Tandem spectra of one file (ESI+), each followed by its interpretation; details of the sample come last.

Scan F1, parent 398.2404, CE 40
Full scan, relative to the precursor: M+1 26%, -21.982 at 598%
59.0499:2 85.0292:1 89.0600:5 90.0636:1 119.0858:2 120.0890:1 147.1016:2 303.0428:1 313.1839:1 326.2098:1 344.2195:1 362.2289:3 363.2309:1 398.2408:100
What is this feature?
Tentatively CC(C)(C)C(=O)Nc1cc(NC(=O)C(C)(C)C)cc(NC(=O)C(C)(C)C)c1 (C21H33N3O3, [M+Na]+). Likely class: Benzene and substituted derivatives. This ion alone may not settle the call. Estimated probability 0.61. Eluted at 6.1 min.
Peak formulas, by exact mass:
59.0499: C3H7O+
85.0292: C4H5O2+
119.0858: C9H11+
147.1016: C7H15O3+
326.2098: C19H29NNaO2+ (loss of C2H4N2O)
344.2195: C19H31NNaO3+ (loss of C2H2N2)
398.2408: precursor

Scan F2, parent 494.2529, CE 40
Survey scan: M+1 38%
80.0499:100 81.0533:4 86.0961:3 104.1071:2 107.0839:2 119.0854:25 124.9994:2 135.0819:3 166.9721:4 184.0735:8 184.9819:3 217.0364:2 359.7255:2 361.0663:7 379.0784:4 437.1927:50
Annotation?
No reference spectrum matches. No formula scored well. Low-mass fragments fit 119.0854 C9H11+, 80.0499 C5H6N+. Eluted at 6.1 min.

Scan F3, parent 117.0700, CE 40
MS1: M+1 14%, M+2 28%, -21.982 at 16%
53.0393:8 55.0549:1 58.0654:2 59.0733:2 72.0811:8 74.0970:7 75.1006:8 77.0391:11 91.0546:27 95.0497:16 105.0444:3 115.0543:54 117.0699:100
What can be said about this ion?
The ion is C9H9+. A better scan would help confirm this. Eluted at 6.1 min.

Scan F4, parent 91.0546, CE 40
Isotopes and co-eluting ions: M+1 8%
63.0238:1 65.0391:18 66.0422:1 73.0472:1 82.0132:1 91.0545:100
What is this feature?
Ion formula probably C7H7+. Estimated probability 0.85. Eluted at 6.1 min.
Peak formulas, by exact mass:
65.0391: C5H5+ (loss of C2H2)
91.0545: precursor

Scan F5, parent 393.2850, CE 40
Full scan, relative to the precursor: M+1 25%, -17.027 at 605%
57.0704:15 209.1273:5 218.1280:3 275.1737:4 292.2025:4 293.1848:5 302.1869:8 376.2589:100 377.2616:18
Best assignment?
Tentatively CC(C)(C)C(=O)Nc1cc(NC(=O)C(C)(C)C)cc(NC(=O)C(C)(C)C)c1 (C21H33N3O3, [M+NH4]+). Likely class: Benzene and substituted derivatives. Estimated probability 0.66. Eluted at 6.1 min.
Chance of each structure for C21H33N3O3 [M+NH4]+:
CC(C)(C)C(=O)Nc1cc(NC(=O)C(C)(C)C)cc(NC(=O)C(C)(C)C)c1 (66%)
N-[3,5-bis(2-methylbutanoylamino)phenyl]-2-methylbutanamide, CCC(C)C(=O)Nc1cc(NC(=O)C(C)CC)cc(NC(=O)C(C)CC)c1 (5%)
none of these (29%)
Peak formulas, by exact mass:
57.0704: C4H9+
376.2589: C21H34N3O3+ (loss of NH3)

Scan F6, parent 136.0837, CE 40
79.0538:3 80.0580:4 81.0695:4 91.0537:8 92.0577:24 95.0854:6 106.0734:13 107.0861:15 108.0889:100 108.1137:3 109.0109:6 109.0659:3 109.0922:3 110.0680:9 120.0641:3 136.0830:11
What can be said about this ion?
The ion is C9H11O+. What was isolated is the M+1 isotope of that ion. Eluted at 6.1 min.

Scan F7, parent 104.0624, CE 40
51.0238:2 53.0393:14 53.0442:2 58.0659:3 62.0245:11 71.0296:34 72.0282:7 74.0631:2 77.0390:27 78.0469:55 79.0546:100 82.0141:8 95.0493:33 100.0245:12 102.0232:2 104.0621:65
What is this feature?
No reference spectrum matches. No formula scored well. Low-mass fragments fit 77.0390 C6H5+. The spectrum may be mixed. Eluted at 6.1 min.

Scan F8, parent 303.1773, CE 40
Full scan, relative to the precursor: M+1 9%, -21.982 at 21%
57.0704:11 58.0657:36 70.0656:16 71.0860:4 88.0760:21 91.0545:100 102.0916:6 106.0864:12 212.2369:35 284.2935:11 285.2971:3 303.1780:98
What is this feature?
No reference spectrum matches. No formula scored well. Low-mass fragments fit 106.0864 C4H12NO2+, 102.0916 C5H12NO+, 91.0545 C7H7+, 88.0760 C4H10NO+, 70.0656 C4H8N+, 58.0657 C3H8N+, 57.0704 C4H9+. Commonly read as 91.0545 (benzyl or tropylium), 70.0656 (proline immonium), though other structures fit. Eluted at 6.1 min.

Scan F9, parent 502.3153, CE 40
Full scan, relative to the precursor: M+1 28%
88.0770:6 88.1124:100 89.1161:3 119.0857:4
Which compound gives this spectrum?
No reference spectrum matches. Tentative formulas, best first: C29H44NO6+ (69% of fragment height). Low-mass fragments fit 88.1124 C5H14N+. Eluted at 6.1 min.

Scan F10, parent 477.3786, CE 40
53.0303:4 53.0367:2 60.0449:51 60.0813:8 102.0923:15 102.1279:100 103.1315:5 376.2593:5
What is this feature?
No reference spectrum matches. Tentative formulas, best first: C27H49N4O3+ (68% of fragment height). Top candidate: [M+H]+ of C27H48N4O3. Under C27H49N4O3+: fragments: 376.2593 C21H34N3O3+, 102.1279 C6H16N+, 102.0923 C5H12NO+, 60.0813 C3H10N+, 60.0449 C2H6NO+. The spectrum may be mixed. Eluted at 6.1 min.

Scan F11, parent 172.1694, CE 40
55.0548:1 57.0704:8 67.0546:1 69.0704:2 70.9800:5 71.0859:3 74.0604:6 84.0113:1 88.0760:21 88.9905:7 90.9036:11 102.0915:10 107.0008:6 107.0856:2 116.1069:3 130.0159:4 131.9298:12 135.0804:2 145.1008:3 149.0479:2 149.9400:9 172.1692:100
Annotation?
Ion C10H22NO+, likely [M+H]+ of C10H21NO; structure open. The spectrum may be mixed. Eluted at 6.1 min.

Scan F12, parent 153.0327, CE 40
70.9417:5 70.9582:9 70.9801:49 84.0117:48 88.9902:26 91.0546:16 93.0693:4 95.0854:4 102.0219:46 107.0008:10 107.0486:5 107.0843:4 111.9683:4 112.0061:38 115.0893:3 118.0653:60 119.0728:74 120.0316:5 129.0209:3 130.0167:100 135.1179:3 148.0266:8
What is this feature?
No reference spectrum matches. No formula scored well. Low-mass fragments fit 118.0653 C8H8N+, 91.0546 C7H7+. Commonly read as 91.0546 (benzyl or tropylium), though other structures fit. Eluted at 6.1 min.

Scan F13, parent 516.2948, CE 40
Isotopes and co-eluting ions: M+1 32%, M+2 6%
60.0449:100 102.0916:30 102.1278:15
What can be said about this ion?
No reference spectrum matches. Tentative formulas, best first: C29H42NO7+ (90% of fragment height). Under C29H42NO7+: fragment formulas: 102.1278 C6H16N+, 102.0916 C5H12NO+, 60.0449 C2H6NO+. Eluted at 6.1 min.

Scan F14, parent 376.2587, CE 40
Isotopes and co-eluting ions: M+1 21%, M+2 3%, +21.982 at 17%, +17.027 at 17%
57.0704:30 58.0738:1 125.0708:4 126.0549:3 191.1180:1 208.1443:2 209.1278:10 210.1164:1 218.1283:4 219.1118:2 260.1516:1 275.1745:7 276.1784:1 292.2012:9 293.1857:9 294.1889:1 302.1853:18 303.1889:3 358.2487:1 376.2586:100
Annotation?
Likely CC(C)(C)C(=O)Nc1cc(NC(=O)C(C)(C)C)cc(NC(=O)C(C)(C)C)c1 (C21H33N3O3, [M+H]+). Likely class: Benzene and substituted derivatives. Estimated probability 0.75. Eluted at 6.1 min.
Chance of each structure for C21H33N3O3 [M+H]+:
CC(C)(C)C(=O)Nc1cc(NC(=O)C(C)(C)C)cc(NC(=O)C(C)(C)C)c1 (75%)
none of these (25%)
Peak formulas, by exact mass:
57.0704: C4H9+ from *C(C)(C)C
125.0708: C6H9N2O+
126.0549: C6H8NO2+
191.1180: C11H15N2O+
208.1443: C11H18N3O+
209.1278: C11H17N2O2+
218.1283: C12H16N3O+
292.2012: C16H26N3O2+ from *Nc1cc(NC(=O)C(C)(C)C)cc(NC(=O)C(C)(C)C)c1
293.1857: C16H25N2O3+ (loss of C5H9N)
358.2487: C21H32N3O2+ (loss of H2O)
376.2586: precursor

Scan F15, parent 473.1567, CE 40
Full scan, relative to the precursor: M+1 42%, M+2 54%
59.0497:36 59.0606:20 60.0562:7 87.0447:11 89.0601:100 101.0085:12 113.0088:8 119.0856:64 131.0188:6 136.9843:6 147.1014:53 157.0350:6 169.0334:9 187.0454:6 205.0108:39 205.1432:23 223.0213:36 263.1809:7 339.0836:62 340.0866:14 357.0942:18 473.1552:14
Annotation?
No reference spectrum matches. No formula scored well. Low-mass fragments fit 147.1014 C7H15O3+, 119.0856 C9H11+, 89.0601 C4H9O2+, 59.0606 C2H7N2+, 59.0497 C3H7O+. Commonly read as 89.0601 (polyethylene glycol unit), though other structures fit. Eluted at 6.1 min.

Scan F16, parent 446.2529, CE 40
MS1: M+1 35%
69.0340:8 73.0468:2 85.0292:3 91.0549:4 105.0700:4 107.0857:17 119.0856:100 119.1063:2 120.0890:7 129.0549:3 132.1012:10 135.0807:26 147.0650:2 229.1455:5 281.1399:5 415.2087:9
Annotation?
Ion C25H36NO6+, likely [M+NH4]+ of C25H32O6; structure open. Estimated probability 0.88. Eluted at 6.1 min.
Chance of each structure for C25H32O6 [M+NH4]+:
Cc1ccc(C2OC(C(O)CO)C3OC(c4ccc(C)c(C)c4)OC(C)C3O2)cc1C (13%)
Cc1ccc(C2OC3COC(c4ccc(C(C)C)cc4)OC3C(C(O)CO)O2)cc1C (9%)
Cc1ccc(C2OCC3OC(c4ccc(C(C)C)cc4)OC(C(O)CO)C3O2)cc1C (5%)
none of these (73%)
Peak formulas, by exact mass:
69.0340: C4H5O+
91.0549: C7H7+
107.0857: C8H11+
119.0856: C9H11+
135.0807: C9H11O+

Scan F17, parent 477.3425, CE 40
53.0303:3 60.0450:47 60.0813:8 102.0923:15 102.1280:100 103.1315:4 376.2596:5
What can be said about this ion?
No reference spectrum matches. Tentative formulas, best first: C26H45N4O4+ (68% of fragment height). Top candidate: [M+H]+ of C26H44N4O4. Under C26H45N4O4+: main product ions: 376.2596 C21H34N3O3+, 102.1280 C6H16N+, 102.0923 C5H12NO+, 60.0813 C3H10N+, 60.0450 C2H6NO+. The spectrum may be mixed. Eluted at 6.1 min.

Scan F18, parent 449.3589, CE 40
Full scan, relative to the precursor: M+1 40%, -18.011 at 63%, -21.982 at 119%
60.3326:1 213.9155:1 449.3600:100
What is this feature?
The ion is C26H50NaO4+. This ion alone may not settle the call. Eluted at 6.1 min.

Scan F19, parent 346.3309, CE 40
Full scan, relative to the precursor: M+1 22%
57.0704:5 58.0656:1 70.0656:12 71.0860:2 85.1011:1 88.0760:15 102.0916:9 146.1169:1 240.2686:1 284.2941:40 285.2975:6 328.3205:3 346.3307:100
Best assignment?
[M+H]+ of C20H43NO3; a weak lead is 2-[2-(2-hydroxyethoxy)ethyl-tetradecylamino]ethanol, CCCCCCCCCCCCCCN(CCO)CCOCCO or something close to it. Estimated probability 0.54. Eluted at 6.1 min.
Chance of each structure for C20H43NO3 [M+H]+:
2-[2-(2-hydroxyethoxy)ethyl-tetradecylamino]ethanol, CCCCCCCCCCCCCCN(CCO)CCOCCO (54%)
none of these (46%)
Peak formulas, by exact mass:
57.0704: C4H9+
70.0656: C4H8N+
71.0860: C5H11+
88.0760: C4H10NO+
102.0916: C5H12NO+
284.2941: C18H38NO+ (loss of C2H6O2)
328.3205: C20H42NO2+ (loss of H2O)
346.3307: precursor

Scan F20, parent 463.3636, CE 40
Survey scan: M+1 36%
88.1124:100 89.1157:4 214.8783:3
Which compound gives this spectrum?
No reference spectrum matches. Tentative formulas, best first: C26H47N4O3+ (53% of fragment height). Low-mass fragments fit 88.1124 C5H14N+. Eluted at 6.1 min.

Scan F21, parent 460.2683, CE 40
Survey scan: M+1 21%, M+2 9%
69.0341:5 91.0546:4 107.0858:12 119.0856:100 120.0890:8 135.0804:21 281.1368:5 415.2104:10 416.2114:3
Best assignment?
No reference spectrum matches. Tentative formulas, best first: C26H38NO6+ (81% of fragment height). Under C26H38NO6+: assigned ions: 415.2104 C24H31O6+, 135.0804 C9H11O+, 119.0856 C9H11+, 107.0858 C8H11+, 69.0341 C4H5O+. Eluted at 6.1 min.

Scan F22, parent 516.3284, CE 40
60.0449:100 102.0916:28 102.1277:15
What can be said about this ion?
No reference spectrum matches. Tentative formulas, best first: C23H51NO9P+ (82% of fragment height); C28H47NNaO6+ (82% of fragment height); C34H46NOS+ (82% of fragment height). Top candidate: [M+H]+ of C23H50NO9P. Under C23H51NO9P+: fragments: 102.1277 C6H16N+, 102.0916 C5H12NO+, 60.0449 C2H6NO+. The spectrum may be mixed. Eluted at 6.1 min.

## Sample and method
Species: Homo sapiens
Mass spectrometer: Thermo Q Exactive HF-X Orbitrap
Study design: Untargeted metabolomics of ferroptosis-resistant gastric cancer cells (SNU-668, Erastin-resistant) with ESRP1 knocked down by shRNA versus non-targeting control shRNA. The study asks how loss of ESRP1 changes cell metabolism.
Method: positive ion mode
Strain: SNU-668 Erastin-resistant
Material: gastric cancer cells
Genotype: non-targeting control shRNA
This injection: treatment: Control
Title: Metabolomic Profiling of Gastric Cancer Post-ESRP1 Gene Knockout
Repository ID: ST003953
